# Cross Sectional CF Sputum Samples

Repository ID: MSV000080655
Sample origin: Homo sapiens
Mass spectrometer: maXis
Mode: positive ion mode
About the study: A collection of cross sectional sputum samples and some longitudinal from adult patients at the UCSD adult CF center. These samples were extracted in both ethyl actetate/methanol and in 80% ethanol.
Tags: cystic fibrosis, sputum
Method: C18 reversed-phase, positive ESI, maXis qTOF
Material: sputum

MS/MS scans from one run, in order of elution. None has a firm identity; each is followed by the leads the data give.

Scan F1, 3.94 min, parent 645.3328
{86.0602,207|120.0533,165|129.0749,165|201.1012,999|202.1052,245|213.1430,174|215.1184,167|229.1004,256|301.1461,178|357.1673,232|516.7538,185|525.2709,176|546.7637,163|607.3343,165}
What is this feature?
Small ions: 86.0602 C4H8NO+.

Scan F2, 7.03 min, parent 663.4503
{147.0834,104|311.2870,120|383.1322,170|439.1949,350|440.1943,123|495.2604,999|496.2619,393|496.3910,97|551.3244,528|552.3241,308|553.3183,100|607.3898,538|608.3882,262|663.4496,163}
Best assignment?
The ion is C42H64O4P+. A better scan would help confirm this. Much of the strong signal is not assigned to this ion.
